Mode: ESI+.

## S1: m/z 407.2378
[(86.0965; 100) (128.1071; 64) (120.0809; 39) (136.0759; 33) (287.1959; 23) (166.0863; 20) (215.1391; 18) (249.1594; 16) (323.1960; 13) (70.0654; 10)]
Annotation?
By mass alone: 120.0809 C8H10N+, 86.0965 C5H12N+, 70.0654 C4H8N+. Ranked ion formulas (unconfirmed): C18H35N2O8+ (97% of fragment height). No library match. RT 153 s.

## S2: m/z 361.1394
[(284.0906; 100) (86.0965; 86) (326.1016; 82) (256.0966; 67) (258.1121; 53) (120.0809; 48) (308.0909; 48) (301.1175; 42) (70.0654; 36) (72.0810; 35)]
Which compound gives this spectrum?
Precursor loses H2O + NH3 to 326.1016, C2H4O2 to 301.1175. By mass alone: 120.0809 C8H10N+, 86.0965 C5H12N+, 72.0810 C4H10N+, 70.0654 C4H8N+. Ranked ion formulas (unconfirmed): C18H21N2O6+ (96% of fragment height). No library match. RT 153 s.

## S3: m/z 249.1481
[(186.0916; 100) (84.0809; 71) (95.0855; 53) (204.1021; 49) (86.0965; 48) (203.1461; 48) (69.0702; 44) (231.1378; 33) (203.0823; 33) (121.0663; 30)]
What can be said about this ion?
Precursor loses H2O to 231.1378. By mass alone: 95.0855 C7H11+, 86.0965 C5H12N+, 84.0809 C5H10N+, 69.0702 C5H9+. No confident formula. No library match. RT 154 s.

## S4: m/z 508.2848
[(86.0965; 100)(C5H12N+) (120.0809; 29)(C8H10N+) (70.0654; 28)(C4H8N+) (72.0811; 28)(C4H10N+) (187.1445; 15)(C9H19N2O2+) (84.0809; 14)(C5H10N+) (277.1180; 12)(C14H17N2O4+) (136.0761; 11)(C8H10NO+) (166.0863; 11)(C9H12NO2+) (185.1651; 10)(C10H21N2O+)]
Annotation?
Best ion formula, uncertain: C22H42N3O10+. This ion alone may not settle the call. RT 154 s.

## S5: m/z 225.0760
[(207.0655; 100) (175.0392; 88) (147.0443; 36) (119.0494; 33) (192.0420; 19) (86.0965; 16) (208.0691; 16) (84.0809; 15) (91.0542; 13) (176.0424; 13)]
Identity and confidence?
Precursor loses H2O to 207.0655. By mass alone: 91.0542 C7H7+. No confident formula. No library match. RT 154 s.

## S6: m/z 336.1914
[(143.1181; 100)(C7H15N2O+) (120.0810; 80)(C8H10N+) (86.0965; 74)(C5H12N+) (166.0863; 35)(C9H12NO2+) (177.1024; 21)(C10H13N2O+) (171.1128; 18)(C8H15N2O2+) (144.1218; 9) (84.0809; 8)(C5H10N+) (70.0654; 8)(C4H8N+) (121.0844; 7)]
Which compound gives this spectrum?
Tentatively Gly-Leu-Phe, CC(C)CC(NC(=O)CN)C(=O)NC(Cc1ccccc1)C(=O)O or a related isomer (C17H25N3O4, [M+H]+). RT 154 s.
Possible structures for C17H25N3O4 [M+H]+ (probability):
- Gly-Leu-Phe, CC(C)CC(NC(=O)CN)C(=O)NC(Cc1ccccc1)C(=O)O (0.29)
- Gly-Phe-Leu, CC(C)CC(NC(=O)C(Cc1ccccc1)NC(=O)CN)C(=O)O (0.05)
- Gly-Phe-Ile, CCC(C)C(NC(=O)C(Cc1ccccc1)NC(=O)CN)C(=O)O (0.05)
- Gly-Ile-Phe, CCC(C)C(NC(=O)CN)C(=O)NC(Cc1ccccc1)C(=O)O (0.05)
- something else (0.56)

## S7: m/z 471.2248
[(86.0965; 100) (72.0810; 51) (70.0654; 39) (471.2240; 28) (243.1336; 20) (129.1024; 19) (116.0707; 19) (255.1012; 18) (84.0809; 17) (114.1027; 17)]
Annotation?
By mass alone: 116.0707 C5H10NO2+, 86.0965 C5H12N+, 84.0809 C5H10N+, 72.0810 C4H10N+, 70.0654 C4H8N+. No confident formula. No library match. RT 155 s.

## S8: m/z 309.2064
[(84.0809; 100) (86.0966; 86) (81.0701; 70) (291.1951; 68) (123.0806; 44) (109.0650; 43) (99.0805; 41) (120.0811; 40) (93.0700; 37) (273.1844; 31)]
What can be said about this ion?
Precursor loses H2O to 291.1951, 2 H2O to 273.1844. By mass alone: 120.0811 C8H10N+, 93.0700 C7H9+, 86.0966 C5H12N+, 84.0809 C5H10N+, 81.0701 C6H9+. Ranked ion formulas (unconfirmed): C19H25N4+ (80% of fragment height). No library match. RT 156 s.

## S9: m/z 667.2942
[(305.1488; 100)(C16H21N2O4+) (86.0965; 36)(C5H12N+) (140.0709; 36)(C7H10NO2+) (148.0759; 35)(C9H10NO+) (287.1385; 30)(C16H19N2O3+) (482.2292; 28) (70.0655; 22)(C4H8N+) (327.1334; 19)(C18H19N2O4+) (306.1520; 18) (72.0811; 14)(C4H10N+)]
Which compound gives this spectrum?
Best ion formula, uncertain: C34H43N4O10+. RT 156 s.

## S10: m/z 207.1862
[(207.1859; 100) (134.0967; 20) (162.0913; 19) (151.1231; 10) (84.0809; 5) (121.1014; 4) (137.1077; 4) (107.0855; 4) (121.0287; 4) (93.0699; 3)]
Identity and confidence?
Precursor loses C4H8 to 151.1231. By mass alone: 151.1231 C9H15N2+, 137.1077 C8H13N2+, 134.0967 C9H12N+, 93.0699 C7H9+, 84.0809 C5H10N+. No confident formula. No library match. RT 157 s.

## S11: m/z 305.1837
[(180.1021; 100)(C10H14NO2+) (164.0706; 57)(C9H10NO2+) (86.0965; 39)(C5H12N+) (138.0916; 23)(C8H12NO+) (146.0272; 20) (84.0809; 20)(C5H10N+) (181.1056; 18) (182.0815; 17)(C9H12NO3+) (70.0655; 14)(C4H8N+) (132.1021; 14)(C6H14NO2+)]
Which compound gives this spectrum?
Best ion formula, uncertain: C15H26N2NaO3+. This ion alone may not settle the call. RT 157 s.

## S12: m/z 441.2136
[(114.1027; 100)(C5H12N3+) (86.0965; 100)(C5H12N+) (441.2135; 94)(C23H29N4O5+ precursor) (72.0810; 86)(C4H10N+) (98.0601; 68)(C5H8NO+) (70.0654; 60)(C4H8N+) (225.0910; 55)(C15H13O2+) (131.1293; 47)(C5H15N4+) (97.0761; 41)(C5H9N2+) (229.1546; 32)(C11H21N2O3+)]
Identity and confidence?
Best ion formula, uncertain: C23H29N4O5+. RT 157 s.

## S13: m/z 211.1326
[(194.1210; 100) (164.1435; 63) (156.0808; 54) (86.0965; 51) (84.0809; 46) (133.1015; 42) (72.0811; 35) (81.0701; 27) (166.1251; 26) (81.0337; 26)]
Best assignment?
By mass alone: 133.1015 C10H13+, 86.0965 C5H12N+, 81.0701 C6H9+, 72.0811 C4H10N+. No confident formula. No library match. RT 158 s.

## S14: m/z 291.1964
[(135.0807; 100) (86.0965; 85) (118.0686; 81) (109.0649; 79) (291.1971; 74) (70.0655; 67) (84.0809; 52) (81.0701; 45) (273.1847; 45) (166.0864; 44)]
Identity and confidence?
Precursor loses H2O to 273.1847. By mass alone: 86.0965 C5H12N+, 84.0809 C5H10N+, 81.0701 C6H9+, 70.0655 C4H8N+. No confident formula. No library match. RT 158 s.

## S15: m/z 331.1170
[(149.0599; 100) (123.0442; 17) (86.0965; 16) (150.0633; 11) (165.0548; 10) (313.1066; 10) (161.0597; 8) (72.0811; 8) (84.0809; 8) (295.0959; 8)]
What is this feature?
By mass alone: 86.0965 C5H12N+, 84.0809 C5H10N+, 72.0811 C4H10N+. No confident formula. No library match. RT 158 s.

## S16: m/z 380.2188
[(120.0810; 100)(C8H10N+) (86.0965; 87)(C5H12N+) (176.1072; 46)(C11H14NO+) (72.0811; 37)(C4H10N+) (221.1288; 35)(C12H17N2O2+) (70.0655; 24)(C4H8N+) (249.1234; 21)(C13H17N2O3+) (121.0843; 19) (84.0809; 19)(C5H10N+) (74.0603; 18)(C3H8NO+)]
What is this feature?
Tentatively Leu-Thr-Phe, CC(C)CC(N)C(=O)NC(C(=O)NC(Cc1ccccc1)C(=O)O)C(C)O or a related isomer (C19H29N3O5, [M+H]+). RT 159 s.

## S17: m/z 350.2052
[(120.0810; 100)(C8H10N+) (86.0965; 81)(C5H12N+) (157.1337; 40)(C8H17N2O+) (84.0809; 32)(C5H10N+) (72.0811; 19)(C4H10N+) (188.0710; 19)(C11H10NO2+) (70.0654; 19)(C4H8N+) (191.1183; 18)(C11H15N2O+) (116.0707; 14)(C5H10NO2+) (132.1021; 13)(C6H14NO2+)]
What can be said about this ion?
Tentatively Ala-Leu-Phe, CC(C)CC(NC(=O)C(C)N)C(=O)NC(Cc1ccccc1)C(=O)O or a related isomer (C18H27N3O4, [M+H]+). RT 159 s.
Possible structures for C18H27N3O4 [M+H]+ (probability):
- Ala-Leu-Phe, CC(C)CC(NC(=O)C(C)N)C(=O)NC(Cc1ccccc1)C(=O)O (0.04)
- Leu-Ala-Phe, CC(C)CC(N)C(=O)NC(C)C(=O)NC(Cc1ccccc1)C(=O)O (0.04)
- Ala-Phe-Leu, CC(C)CC(NC(=O)C(Cc1ccccc1)NC(=O)C(C)N)C(=O)O (0.03)
- something else (0.89)

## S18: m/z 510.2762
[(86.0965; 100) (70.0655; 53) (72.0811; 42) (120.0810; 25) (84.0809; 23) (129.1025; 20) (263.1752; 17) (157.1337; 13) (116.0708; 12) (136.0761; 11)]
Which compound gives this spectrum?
By mass alone: 120.0810 C8H10N+, 116.0708 C5H10NO2+, 86.0965 C5H12N+, 84.0809 C5H10N+, 72.0811 C4H10N+, 70.0655 C4H8N+. No confident formula. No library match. RT 159 s.

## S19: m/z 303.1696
[(180.1021; 100)(C10H14NO2+) (124.0760; 22)(C7H10NO+) (84.0809; 15)(C5H10N+) (181.1056; 12) (86.0965; 11)(C5H12N+) (303.1690; 6)(C17H23N2O3+ precursor) (132.1022; 5)(C6H14NO2+) (104.0529; 4) (138.0916; 4) (146.0636; 4)]
Identity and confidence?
Best ion formula, uncertain: C17H23N2O3+. RT 159 s.

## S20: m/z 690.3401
[(213.1236; 100)(C10H17N2O3+) (70.0655; 49)(C4H8N+) (86.0965; 30)(C5H12N+) (116.0707; 16)(C5H10NO2+) (214.1271; 10) (72.0811; 10)(C4H10N+) (120.0810; 9)(C8H10N+) (84.0809; 8)(C5H10N+) (129.1024; 6)(C6H13N2O+) (329.1158; 6)]
Identity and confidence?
Best ion formula, uncertain: C30H52N5O11S+. This scan alone may not settle the call. RT 160 s.

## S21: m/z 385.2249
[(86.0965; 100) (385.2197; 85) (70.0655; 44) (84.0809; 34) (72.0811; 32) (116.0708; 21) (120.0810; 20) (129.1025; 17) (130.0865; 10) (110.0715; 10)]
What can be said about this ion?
By mass alone: 120.0810 C8H10N+, 116.0708 C5H10NO2+, 86.0965 C5H12N+, 84.0809 C5H10N+, 72.0811 C4H10N+, 70.0655 C4H8N+. No confident formula. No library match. RT 160 s.

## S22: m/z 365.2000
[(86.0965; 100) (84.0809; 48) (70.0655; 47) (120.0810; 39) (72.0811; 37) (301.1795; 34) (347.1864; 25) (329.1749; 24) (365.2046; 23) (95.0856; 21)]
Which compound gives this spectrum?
By mass alone: 120.0810 C8H10N+, 95.0856 C7H11+, 86.0965 C5H12N+, 84.0809 C5H10N+, 72.0811 C4H10N+, 70.0655 C4H8N+. No confident formula. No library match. RT 160 s.

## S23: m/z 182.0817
[(164.0706; 100)(C9H10NO2+ (H2O lost)) (136.0760; 85)(C8H10NO+ (CH2O2 lost)) (113.9639; 23) (158.0966; 15) (165.0741; 14) (131.9745; 11) (137.0796; 10) (81.0701; 7)(C6H9+) (121.1016; 6) (159.9693; 6)]
Identity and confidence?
Ion C9H12NO3+, likely [M+H]+ of C9H11NO3; structure open. RT 161 s.

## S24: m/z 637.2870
[(311.1382; 100) (166.0863; 100)(C9H12NO2+) (452.2184; 92) (164.0706; 69)(C9H10NO2+) (140.0708; 43)(C7H10NO2+) (312.1434; 37) (313.1533; 37) (453.2216; 31) (337.1177; 30) (148.0758; 27)(C9H10NO+)]
Annotation?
Best ion formula, uncertain: C33H41N4O9+. RT 161 s.

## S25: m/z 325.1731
[(164.0706; 100)(C9H10NO2+) (182.0815; 69)(C9H12NO3+) (86.0965; 28)(C5H12N+) (84.0809; 20)(C5H10N+) (70.0654; 15)(C4H8N+) (244.0426; 14) (136.0759; 14)(C8H10NO+) (72.0811; 12)(C4H10N+) (120.0810; 12)(C8H10N+) (165.0743; 12)]
Annotation?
Best ion formula, uncertain: C16H25N2O5+. This ion alone may not settle the call. RT 162 s.

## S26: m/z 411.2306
[(86.0965; 100)(C5H12N+) (120.0810; 54)(C8H10N+) (70.0655; 46)(C4H8N+) (72.0811; 43)(C4H10N+) (287.1051; 34)(C15H15N2O4+) (84.0809; 28)(C5H10N+) (357.1814; 26)(C20H25N2O4+ (C4H6 lost)) (116.0708; 20)(C5H10NO2+) (200.1314; 17) (188.0709; 15)(C11H10NO2+)]
Which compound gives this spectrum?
Ion C24H31N2O4+, likely [M+H]+ of C24H30N2O4; structure open. This scan alone may not settle the call. RT 162 s.

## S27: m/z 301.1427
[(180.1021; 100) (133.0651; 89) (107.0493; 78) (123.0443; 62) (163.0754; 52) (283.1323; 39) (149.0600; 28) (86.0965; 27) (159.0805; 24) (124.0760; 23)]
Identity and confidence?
Precursor loses H2O to 283.1323. By mass alone: 86.0965 C5H12N+. No confident formula. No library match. RT 162 s.

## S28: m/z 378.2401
[(86.0965; 100)(C5H12N+) (72.0811; 74)(C4H10N+) (185.1652; 73)(C10H21N2O+) (120.0810; 57)(C8H10N+) (213.1601; 27)(C11H21N2O2+) (219.1495; 24)(C13H19N2O+) (70.0655; 12)(C4H8N+) (166.0864; 10)(C9H12NO2+) (186.1688; 9) (323.1966; 9)(C17H27N2O4+ (C3H5N lost))]
Identity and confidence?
Tentatively Val-Ile-Phe, CCC(C)C(NC(=O)C(N)C(C)C)C(=O)NC(Cc1ccccc1)C(=O)O or a related isomer (C20H31N3O4, [M+H]+). RT 163 s.
Possible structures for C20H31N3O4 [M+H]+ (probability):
- Val-Leu-Phe, CC(C)CC(NC(=O)C(N)C(C)C)C(=O)NC(Cc1ccccc1)C(=O)O (0.19)
- Val-Ile-Phe, CCC(C)C(NC(=O)C(N)C(C)C)C(=O)NC(Cc1ccccc1)C(=O)O (0.08)
- something else (0.73)

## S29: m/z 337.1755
[(164.0707; 100)(C9H10NO2+) (182.0816; 92)(C9H12NO3+) (146.0273; 14) (86.0965; 12)(C5H12N+) (165.0743; 11) (183.0849; 11) (136.0760; 11)(C8H10NO+) (124.0760; 10)(C7H10NO+) (84.0809; 8)(C5H10N+) (120.0810; 7)(C8H10N+)]
Best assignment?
Ion C17H25N2O5+, likely [M+H]+ of C17H24N2O5; structure open. This scan alone may not settle the call. RT 163 s.

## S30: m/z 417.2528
[(86.0965; 100)(C5H12N+) (185.1652; 45)(C10H21N2O+) (72.0811; 35)(C4H10N+) (188.0710; 34)(C11H10NO2+) (205.0976; 23)(C11H13N2O2+) (70.0655; 23)(C4H8N+) (213.1600; 19)(C11H21N2O2+) (120.0810; 13)(C8H10N+) (84.0809; 13)(C5H10N+) (116.0708; 9)(C5H10NO2+)]
What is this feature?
Tentatively CCC(C)C(N)C(=O)NC(C(=O)NC(Cc1c[nH]c2ccccc12)C(=O)O)C(C)C or a related isomer (C22H32N4O4, [M+H]+). Class: Polypeptides. RT 163 s.
Possible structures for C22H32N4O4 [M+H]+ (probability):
- CCC(C)C(N)C(=O)NC(C(=O)NC(Cc1c[nH]c2ccccc12)C(=O)O)C(C)C (0.15)
- CCC(C)C(NC(=O)C(N)C(C)C)C(=O)NC(Cc1c[nH]c2ccccc12)C(=O)O (0.08)
- CC(C)CC(N)C(=O)NC(C(=O)NC(Cc1c[nH]c2ccccc12)C(=O)O)C(C)C (0.08)
- something else (0.69)

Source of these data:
Organism: Mus musculus
Instrument: Q-Exactive
Preparation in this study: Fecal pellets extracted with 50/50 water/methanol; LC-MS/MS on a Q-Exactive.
Material: feces
Genotype: LDLR knockout
Medium: high-fat diet
Extract: 50/50 water/methanol
Study: Mouse Fecal Metabolites
